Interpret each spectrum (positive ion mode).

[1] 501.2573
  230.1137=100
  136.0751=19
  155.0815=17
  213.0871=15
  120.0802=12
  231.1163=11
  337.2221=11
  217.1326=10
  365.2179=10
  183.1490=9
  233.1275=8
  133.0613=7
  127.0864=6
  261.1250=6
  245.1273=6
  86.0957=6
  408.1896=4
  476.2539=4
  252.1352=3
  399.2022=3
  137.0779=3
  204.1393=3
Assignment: Low-mass fragments fit 86.0957 C5H12N+. RT = 2.7 min

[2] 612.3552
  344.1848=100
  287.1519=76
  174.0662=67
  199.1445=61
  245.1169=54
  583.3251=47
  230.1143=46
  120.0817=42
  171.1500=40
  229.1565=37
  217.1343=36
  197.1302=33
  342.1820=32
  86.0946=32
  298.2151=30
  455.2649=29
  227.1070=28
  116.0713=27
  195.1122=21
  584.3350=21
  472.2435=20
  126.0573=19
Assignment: Low-mass fragments fit 171.1500 C9H19N2O+, 116.0713 C5H10NO2+. RT = 2.9 min

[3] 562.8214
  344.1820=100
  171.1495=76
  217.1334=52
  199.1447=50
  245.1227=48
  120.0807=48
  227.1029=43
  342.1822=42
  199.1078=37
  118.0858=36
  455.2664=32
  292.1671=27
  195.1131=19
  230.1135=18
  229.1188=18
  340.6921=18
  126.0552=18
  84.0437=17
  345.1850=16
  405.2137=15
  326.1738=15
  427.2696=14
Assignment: Low-mass fragments fit 171.1495 C9H19N2O+, 126.0552 C6H8NO2+, 118.0858 C5H12NO2+, 84.0437 C4H6NO+. RT = 2.8 min

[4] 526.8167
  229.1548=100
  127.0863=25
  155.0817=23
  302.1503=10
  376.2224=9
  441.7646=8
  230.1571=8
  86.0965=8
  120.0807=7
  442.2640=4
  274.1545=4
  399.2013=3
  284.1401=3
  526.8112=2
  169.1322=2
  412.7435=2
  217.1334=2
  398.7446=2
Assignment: Low-mass fragments fit 86.0965 C5H12N+. RT = 2.7 min

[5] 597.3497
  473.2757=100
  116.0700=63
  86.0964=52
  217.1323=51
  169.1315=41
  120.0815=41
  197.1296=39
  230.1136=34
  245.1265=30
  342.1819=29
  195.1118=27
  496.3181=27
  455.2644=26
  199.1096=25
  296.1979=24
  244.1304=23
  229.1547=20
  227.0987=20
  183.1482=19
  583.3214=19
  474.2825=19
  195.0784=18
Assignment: Low-mass fragments fit 116.0700 C5H10NO2+, 86.0964 C5H12N+. RT = 2.9 min

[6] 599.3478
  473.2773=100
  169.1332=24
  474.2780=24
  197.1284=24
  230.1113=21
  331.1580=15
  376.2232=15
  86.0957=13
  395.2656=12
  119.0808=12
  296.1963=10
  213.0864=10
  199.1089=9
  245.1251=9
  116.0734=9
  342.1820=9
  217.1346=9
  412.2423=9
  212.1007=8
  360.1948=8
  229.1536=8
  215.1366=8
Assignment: Low-mass fragments fit 119.0808 C4H11N2O2+, 86.0957 C5H12N+. RT = 2.9 min

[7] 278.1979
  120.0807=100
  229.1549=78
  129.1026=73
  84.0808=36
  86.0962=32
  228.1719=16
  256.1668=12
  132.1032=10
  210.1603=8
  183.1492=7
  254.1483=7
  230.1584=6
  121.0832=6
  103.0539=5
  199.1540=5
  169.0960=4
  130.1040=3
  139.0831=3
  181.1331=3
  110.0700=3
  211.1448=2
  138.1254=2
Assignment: Low-mass fragments fit 129.1026 C6H13N2O+, 86.0962 C5H12N+, 84.0808 C5H10N+. Tentative formulas, best first: C14H24N5O+ (score 0.20, explains 71%). RT = 2.4 min

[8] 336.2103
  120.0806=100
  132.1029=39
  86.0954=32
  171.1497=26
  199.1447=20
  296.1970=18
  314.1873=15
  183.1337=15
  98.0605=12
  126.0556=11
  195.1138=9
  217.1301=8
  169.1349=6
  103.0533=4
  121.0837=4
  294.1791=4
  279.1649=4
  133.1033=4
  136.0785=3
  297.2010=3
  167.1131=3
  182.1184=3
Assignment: Low-mass fragments fit 171.1497 C9H19N2O+, 126.0556 C6H8NO2+, 98.0605 C5H8NO+, 86.0954 C5H12N+. RT = 2.8 min

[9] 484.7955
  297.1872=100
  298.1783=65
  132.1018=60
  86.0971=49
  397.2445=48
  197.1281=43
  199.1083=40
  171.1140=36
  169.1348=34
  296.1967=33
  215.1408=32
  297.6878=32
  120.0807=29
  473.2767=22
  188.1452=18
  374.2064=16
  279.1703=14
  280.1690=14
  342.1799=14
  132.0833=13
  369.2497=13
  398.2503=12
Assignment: Low-mass fragments fit 86.0971 C5H12N+. RT = 2.9 min

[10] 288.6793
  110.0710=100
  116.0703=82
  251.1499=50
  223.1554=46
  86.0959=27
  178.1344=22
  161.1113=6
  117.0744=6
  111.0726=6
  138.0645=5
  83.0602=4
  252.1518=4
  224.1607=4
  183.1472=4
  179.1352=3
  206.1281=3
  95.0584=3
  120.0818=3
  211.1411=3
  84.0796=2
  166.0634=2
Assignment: Low-mass fragments fit 86.0959 C5H12N+. RT = 2.5 min

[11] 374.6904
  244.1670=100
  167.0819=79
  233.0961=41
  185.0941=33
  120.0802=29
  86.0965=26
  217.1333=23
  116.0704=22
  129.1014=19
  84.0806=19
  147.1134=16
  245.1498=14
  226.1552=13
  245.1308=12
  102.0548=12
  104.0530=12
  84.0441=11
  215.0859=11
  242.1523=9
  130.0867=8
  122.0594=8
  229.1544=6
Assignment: Low-mass fragments fit 130.0867 C6H12NO2+, 116.0704 C5H10NO2+, 102.0548 C4H8NO2+, 86.0965 C5H12N+, 84.0806 C5H10N+, 84.0441 C4H6NO+. RT = 2.4 min

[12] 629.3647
  473.2747=100 C25H37N4O5+ (loss of C7H12N2O2)
  629.3651=41 C32H49N6O7+ (precursor)
  229.1548=36 C11H21N2O3+
  474.2792=28
  217.1341=25 C13H17N2O+
  373.2217=20
  401.2205=14 C23H31NO5+•
  120.0805=13
  213.1237=12 C10H17N2O3+
  245.1295=10 C14H17N2O2+
  254.1515=10
  155.0818=9 C7H11N2O2+
  279.1698=7 C15H23N2O3+
  127.0866=5 C6H11N2O+
  86.0968=5 C5H12N+
  230.1568=5
  98.0594=4 C5H8NO+
  376.2215=4 C20H30N3O4+
  183.1494=4 C10H19N2O+
  374.2276=4
  498.2724=4
  116.0697=3
Assignment: [M+H]+ of C32H48N6O7; a weak lead is CCC(C)C(NC(=O)C1CCCN1C(=O)C(Cc1ccccc1)NC(=O)C1CCCN1C(=O)CN)C(=O)NC(C(=O)O)C(C)C or something close to it. A better scan would help confirm this. RT = 2.7 min.
Ranked candidates for C32H48N6O7 [M+H]+: CCC(C)C(NC(=O)C1CCCN1C(=O)C(Cc1ccccc1)NC(=O)C1CCCN1C(=O)CN)C(=O)NC(C(=O)O)C(C)C, p=0.34; CC(C)CC(NC(=O)C1CCCN1C(=O)C(Cc1ccccc1)NC(=O)C1CCCN1C(=O)CN)C(=O)NC(C(=O)O)C(C)C (in silico), p=0.06; something else, p=0.60

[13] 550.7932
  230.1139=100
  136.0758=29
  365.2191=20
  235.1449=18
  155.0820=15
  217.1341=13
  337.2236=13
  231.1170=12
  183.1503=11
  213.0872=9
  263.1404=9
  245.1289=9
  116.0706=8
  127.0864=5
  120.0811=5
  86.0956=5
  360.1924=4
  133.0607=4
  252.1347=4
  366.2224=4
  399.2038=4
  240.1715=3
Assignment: Low-mass fragments fit 116.0706 C5H10NO2+. RT = 2.7 min

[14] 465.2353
  302.1709=100 C13H24N3O5+ (loss of C9H9NO2)
  465.2335=92 C22H33N4O7+ (precursor)
  86.0587=72
  136.0757=65 C8H10NO+
  86.0962=65 C5H12N+
  120.0805=43
  110.0706=36 C5H8N3+
  129.1024=35 C6H13N2O+
  171.0758=28 C7H11N2O3+
  249.1230=23 C13H17N2O3+
  320.1258=23 C20H18NO3+ (loss of C2H15N3O4)
  116.0689=20
  303.1772=19
  143.0819=19 C6H11N2O2+
  84.0804=19 C5H10N+
  155.0823=18 C7H11N2O2+
  189.1242=13 C8H17N2O3+
  277.1243=13
  233.1271=13 C13H17N2O2+
  245.1318=12 C19H17+
  217.1225=12 C14H17O2+
  84.0440=11 C4H6NO+
Assignment: Likely formula C22H32N4O7 ([M+H]+, ion C22H33N4O7+). A better scan would help confirm this. RT = 2.4 min

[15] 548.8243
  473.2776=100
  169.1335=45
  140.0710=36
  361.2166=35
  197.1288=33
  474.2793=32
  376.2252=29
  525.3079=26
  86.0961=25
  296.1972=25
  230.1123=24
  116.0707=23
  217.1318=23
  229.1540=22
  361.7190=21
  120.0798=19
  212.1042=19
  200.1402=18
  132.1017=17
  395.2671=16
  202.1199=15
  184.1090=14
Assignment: Low-mass fragments fit 140.0710 C7H10NO2+, 116.0707 C5H10NO2+, 86.0961 C5H12N+. RT = 2.9 min

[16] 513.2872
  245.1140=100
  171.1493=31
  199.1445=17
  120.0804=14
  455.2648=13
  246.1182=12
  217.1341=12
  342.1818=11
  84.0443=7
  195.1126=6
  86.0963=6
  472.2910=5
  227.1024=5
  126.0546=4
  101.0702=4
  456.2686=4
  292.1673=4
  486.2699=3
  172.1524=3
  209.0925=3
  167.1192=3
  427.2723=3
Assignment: Low-mass fragments fit 86.0963 C5H12N+, 84.0443 C4H6NO+. RT = 2.7 min

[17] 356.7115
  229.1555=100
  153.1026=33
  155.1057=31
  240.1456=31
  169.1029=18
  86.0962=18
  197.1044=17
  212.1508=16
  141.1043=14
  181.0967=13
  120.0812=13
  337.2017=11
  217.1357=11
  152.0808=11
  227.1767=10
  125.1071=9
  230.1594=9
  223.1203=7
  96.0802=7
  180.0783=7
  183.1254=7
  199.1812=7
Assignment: Low-mass fragments fit 153.1026 C8H13N2O+, 125.1071 C7H13N2+, 96.0802 C6H10N+, 86.0962 C5H12N+. RT = 2.6 min

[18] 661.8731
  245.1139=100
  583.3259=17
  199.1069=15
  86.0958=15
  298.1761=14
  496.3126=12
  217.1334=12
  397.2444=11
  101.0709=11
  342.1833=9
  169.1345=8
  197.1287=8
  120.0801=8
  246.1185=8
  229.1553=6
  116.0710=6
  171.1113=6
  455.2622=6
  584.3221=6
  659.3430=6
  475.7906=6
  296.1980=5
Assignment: Low-mass fragments fit 116.0710 C5H10NO2+, 101.0709 C4H9N2O+, 86.0958 C5H12N+. RT = 2.8 min

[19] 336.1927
  120.0806=100
  177.1031=67 C10H13N2O+ (loss of C7H13NO3)
  86.0962=26 C5H12N+
  201.1237=18 C9H17N2O3+ (loss of C8H9NO)
  205.0979=14 C11H13N2O2+ (loss of C6H13NO2)
  229.1553=14 C11H21N2O3+ (loss of C6H5NO)
  212.1032=14 C9H14N3O3+ (loss of C8H12O)
  132.1014=10 C6H14NO2+
  143.1176=7 C7H15N2O+ (loss of C10H11NO3)
  121.0847=7
  116.0717=6
  166.0853=5 C9H12NO2+ (loss of C8H14N2O2)
  167.0849=5 C13H11+ (loss of C4H15N3O4)
  183.1470=4
  178.1038=4
  130.0504=4 C5H8NO3+
  279.1716=4
  184.1063=4
  156.1031=3
  141.1037=3
  171.1115=2
  230.1574=2
Assignment: [M+H]+ of C17H25N3O4; a weak lead is Gly-Leu-Phe, CC(C)CC(NC(=O)CN)C(=O)NC(Cc1ccccc1)C(=O)O or something close to it. RT = 2.5 min.
Ranked candidates for C17H25N3O4 [M+H]+: Gly-Leu-Phe, CC(C)CC(NC(=O)CN)C(=O)NC(Cc1ccccc1)C(=O)O, p=0.28; Gly-Phe-Leu, CC(C)CC(NC(=O)C(Cc1ccccc1)NC(=O)CN)C(=O)O, p=0.05; Gly-Phe-Ile, CCC(C)C(NC(=O)C(Cc1ccccc1)NC(=O)CN)C(=O)O, p=0.05; Gly-Ile-Phe, CCC(C)C(NC(=O)CN)C(=O)NC(Cc1ccccc1)C(=O)O, p=0.05; something else, p=0.57

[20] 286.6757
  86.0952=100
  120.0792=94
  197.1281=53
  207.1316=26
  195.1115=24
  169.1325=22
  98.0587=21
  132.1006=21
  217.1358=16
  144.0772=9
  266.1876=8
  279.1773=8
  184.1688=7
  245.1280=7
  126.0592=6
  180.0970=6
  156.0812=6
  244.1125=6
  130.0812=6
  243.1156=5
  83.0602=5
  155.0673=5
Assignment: Low-mass fragments fit 86.0952 C5H12N+, 83.0602 C4H7N2+. RT = 2.8 min

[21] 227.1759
  227.1758=100 C12H23N2O2+ (precursor)
  86.0960=45 C5H12N+ (loss of C7H11NO2)
  199.1805=18 C11H23N2O+ (loss of CO)
  182.1536=13 C11H20NO+ (loss of CH3NO)
  154.1579=11 C10H20N+ (loss of C2H3NO2)
  114.0907=6 C6H12NO+ (loss of C6H11NO)
  200.1837=2
  87.1003=2
  183.1593=2
Assignment: [M+H]+ of C12H22N2O2; a weak lead is Cyclo(L-leucyl-leucyl), CC(C)CC1NC(=O)C(CC(C)C)NC1=O or something close to it. RT = 2.8 min.
Ranked candidates for C12H22N2O2 [M+H]+: Cyclo(L-leucyl-leucyl), CC(C)CC1NC(=O)C(CC(C)C)NC1=O, p=0.51; Cyclo-(Leu-Ile), CCC(C)C1N=C(O)C(CC(C)C)N=C1O, p=0.04; something else, p=0.45

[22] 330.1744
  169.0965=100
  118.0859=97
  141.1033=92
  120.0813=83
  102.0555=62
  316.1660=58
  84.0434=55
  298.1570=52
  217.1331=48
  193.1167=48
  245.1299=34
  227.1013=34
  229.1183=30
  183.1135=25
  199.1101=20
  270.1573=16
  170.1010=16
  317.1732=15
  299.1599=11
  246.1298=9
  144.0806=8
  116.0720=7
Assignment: Low-mass fragments fit 144.0806 C10H10N+, 118.0859 C5H12NO2+, 102.0555 C4H8NO2+. RT = 2.6 min

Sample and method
Study organism: Homo sapiens
Instrument: maXis
Preparation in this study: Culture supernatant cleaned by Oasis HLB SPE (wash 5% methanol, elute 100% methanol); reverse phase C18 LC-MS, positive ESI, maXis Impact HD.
Strain: Enterococcus faecium ERV99
Medium: brain heart infusion broth
Setting: anaerobic
Method: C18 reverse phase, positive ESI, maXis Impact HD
Material: culture supernatant
Extract: SPE, 100% methanol elution
Project: HMP cultures full set
Accession: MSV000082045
